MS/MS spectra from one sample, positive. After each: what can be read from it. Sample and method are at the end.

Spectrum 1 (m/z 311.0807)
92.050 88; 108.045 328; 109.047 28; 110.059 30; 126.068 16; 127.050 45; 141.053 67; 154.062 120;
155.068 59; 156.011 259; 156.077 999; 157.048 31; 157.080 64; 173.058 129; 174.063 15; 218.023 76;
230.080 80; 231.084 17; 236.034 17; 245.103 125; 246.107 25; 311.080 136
Likely Sulfadimethoxine, COc1cc(NS(=O)(=O)c2ccc(N)cc2)nc(OC)n1 (C12H14N4O4S, [M+H]+). Likely class: Benzene and substituted derivatives. Estimated probability 0.79. RT = 231 s.
Chance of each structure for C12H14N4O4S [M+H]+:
  79% Sulfadimethoxine, COc1cc(NS(=O)(=O)c2ccc(N)cc2)nc(OC)n1
  9% sulphamoprine, COc1cc(OC)nc(NS(=O)(=O)c2ccc(N)cc2)n1
  5% Sulfadoxine, COc1ncnc(NS(=O)(=O)c2ccc(N)cc2)c1OC
  7% something else
Annotated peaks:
  92.050 = C6H6N+ (*c1ccc(N)cc1)
  108.045 = C6H6NO+
  127.050 = C5H7N2O2+ (C7H8N2O2S lost)
  154.062 = C6H8N3O2+ (*Nc1cc(OC)nc(OC)n1)
  156.011 = C6H6NO2S+ (*S(=O)(=O)c1ccc(N)cc1)
  156.077 = C6H10N3O2+ (*Nc1cc(OC)nc(OC)n1)
  173.058 = C9H7N3O+•
  218.023 = C6H8N3O4S+ (*S(=O)(=O)Nc1cc(OC)nc(OC)n1)
  245.103 = C12H13N4O2+ (H2O2S lost)
  311.080 = C12H15N4O4S+ (precursor)

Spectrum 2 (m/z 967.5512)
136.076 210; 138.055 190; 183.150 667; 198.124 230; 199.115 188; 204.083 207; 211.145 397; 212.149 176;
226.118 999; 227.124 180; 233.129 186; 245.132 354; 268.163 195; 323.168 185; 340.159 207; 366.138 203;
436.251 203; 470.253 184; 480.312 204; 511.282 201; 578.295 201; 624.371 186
Small ions: 136.076 C8H10NO+. Possible markers: 136.076 (tyrosine immonium). No confident formula. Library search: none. RT = 299 s

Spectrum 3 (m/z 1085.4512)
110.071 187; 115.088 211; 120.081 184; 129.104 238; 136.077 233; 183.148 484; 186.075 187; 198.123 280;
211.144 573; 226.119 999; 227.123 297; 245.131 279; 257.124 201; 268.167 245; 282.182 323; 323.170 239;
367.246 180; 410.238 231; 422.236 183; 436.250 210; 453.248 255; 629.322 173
Small ions: 120.081 C8H10N+, 115.088 C5H11N2O+, 110.071 C5H8N3+. Possible markers: 120.081 (phenylalanine immonium), 110.071 (histidine immonium). No confident formula. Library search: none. RT = 304 s

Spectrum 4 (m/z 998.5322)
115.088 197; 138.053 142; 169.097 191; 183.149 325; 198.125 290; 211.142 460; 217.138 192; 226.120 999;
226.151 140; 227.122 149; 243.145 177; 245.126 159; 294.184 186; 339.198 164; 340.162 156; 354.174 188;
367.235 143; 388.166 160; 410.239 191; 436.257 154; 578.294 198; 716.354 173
Small ions: 115.088 C5H11N2O+. No confident formula. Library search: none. RT = 305 s

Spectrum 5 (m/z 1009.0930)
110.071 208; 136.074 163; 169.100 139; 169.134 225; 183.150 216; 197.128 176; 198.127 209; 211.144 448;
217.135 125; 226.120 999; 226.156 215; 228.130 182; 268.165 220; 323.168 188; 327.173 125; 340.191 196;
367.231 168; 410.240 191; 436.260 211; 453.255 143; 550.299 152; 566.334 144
Small ions: 110.071 C5H8N3+. Possible markers: 110.071 (histidine immonium). No confident formula. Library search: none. RT = 312 s

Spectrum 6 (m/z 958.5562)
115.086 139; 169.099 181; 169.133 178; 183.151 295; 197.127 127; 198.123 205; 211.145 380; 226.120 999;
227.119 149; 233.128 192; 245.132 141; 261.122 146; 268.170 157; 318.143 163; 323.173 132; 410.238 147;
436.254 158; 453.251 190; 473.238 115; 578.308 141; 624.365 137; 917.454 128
Small ions: 115.086 C5H11N2O+. No confident formula. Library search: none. RT = 312 s

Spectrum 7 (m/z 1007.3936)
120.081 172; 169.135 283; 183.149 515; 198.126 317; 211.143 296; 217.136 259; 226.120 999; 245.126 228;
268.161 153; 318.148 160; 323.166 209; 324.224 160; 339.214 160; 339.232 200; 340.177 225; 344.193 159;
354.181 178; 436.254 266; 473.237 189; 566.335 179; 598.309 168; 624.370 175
Small ions: 120.081 C8H10N+. Possible markers: 120.081 (phenylalanine immonium). No confident formula. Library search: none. RT = 313 s

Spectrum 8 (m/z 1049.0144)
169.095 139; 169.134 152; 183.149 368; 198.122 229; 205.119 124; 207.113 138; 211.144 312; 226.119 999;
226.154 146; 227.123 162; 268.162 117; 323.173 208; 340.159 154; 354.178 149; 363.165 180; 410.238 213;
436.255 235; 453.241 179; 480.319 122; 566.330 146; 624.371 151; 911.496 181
Small ions: 169.134 C9H17N2O+. No confident formula. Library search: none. RT = 318 s

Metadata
Organism: Homo sapiens
Acquired on: maXis
Clinical group: healthy
Material: breast milk
Method: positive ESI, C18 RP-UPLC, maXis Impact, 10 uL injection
Extract: methanol-water (4:1)
